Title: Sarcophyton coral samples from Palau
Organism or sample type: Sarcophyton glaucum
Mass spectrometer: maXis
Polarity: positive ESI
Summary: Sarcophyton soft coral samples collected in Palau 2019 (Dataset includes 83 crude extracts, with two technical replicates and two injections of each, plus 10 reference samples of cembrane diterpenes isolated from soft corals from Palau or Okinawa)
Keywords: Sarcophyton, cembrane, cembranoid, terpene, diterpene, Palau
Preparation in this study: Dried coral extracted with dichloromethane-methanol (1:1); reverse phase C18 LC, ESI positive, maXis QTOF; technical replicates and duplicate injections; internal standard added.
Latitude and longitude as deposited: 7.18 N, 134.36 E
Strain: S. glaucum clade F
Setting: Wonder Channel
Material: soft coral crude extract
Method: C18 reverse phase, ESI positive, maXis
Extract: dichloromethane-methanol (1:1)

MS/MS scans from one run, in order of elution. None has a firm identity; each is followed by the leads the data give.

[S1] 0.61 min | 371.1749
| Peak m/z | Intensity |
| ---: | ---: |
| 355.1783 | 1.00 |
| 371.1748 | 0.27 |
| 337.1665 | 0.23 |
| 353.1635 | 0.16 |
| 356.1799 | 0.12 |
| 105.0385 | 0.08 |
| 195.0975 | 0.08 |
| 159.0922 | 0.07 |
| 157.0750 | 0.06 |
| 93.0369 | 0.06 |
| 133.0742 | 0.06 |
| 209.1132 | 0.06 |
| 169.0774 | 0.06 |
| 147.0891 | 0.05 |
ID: Neutral losses: H2O to 353.1635. Small ions: 159.0922 C10H11N2+.

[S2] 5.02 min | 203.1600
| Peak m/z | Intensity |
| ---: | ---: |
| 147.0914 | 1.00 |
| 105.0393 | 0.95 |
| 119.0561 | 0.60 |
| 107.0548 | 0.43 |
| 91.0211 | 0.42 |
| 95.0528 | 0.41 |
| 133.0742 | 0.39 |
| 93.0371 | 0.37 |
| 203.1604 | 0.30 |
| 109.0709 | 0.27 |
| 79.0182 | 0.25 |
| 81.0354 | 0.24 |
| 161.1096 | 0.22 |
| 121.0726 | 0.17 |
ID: No annotation.

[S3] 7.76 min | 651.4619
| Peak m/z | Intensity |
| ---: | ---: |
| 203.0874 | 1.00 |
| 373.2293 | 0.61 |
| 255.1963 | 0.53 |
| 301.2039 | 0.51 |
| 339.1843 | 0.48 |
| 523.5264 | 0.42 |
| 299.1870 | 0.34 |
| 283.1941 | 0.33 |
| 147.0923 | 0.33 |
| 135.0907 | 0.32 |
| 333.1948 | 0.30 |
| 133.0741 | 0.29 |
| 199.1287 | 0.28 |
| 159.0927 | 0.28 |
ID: No annotation.

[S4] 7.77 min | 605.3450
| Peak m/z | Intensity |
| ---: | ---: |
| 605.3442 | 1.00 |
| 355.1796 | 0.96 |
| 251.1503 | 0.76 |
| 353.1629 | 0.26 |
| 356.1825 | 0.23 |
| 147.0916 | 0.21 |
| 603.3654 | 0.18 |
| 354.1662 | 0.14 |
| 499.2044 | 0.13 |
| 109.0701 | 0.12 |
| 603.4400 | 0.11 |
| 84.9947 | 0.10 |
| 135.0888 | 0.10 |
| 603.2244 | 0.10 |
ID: Unassigned.

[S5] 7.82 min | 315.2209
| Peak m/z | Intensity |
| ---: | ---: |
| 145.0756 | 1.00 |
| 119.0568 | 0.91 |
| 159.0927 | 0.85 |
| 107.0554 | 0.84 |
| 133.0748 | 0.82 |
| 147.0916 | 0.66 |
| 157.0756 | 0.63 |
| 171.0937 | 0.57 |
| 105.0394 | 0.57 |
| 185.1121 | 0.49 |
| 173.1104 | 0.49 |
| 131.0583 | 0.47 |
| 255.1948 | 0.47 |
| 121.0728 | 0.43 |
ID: Not annotated.

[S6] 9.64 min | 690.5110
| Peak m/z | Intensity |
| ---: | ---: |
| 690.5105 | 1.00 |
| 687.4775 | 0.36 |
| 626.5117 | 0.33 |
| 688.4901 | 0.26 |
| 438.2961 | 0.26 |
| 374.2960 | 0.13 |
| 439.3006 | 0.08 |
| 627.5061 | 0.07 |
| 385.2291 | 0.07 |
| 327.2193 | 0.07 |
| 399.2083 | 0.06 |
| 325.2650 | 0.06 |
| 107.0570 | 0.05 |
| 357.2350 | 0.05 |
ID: Unknown.

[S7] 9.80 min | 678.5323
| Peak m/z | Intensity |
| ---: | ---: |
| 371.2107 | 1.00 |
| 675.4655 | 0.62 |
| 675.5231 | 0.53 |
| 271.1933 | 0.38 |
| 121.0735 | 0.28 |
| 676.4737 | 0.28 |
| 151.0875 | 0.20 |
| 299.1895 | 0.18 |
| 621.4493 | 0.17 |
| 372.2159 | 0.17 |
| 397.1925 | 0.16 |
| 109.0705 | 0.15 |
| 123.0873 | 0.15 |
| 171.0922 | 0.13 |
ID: Small ions: 171.0922 C11H11N2+.
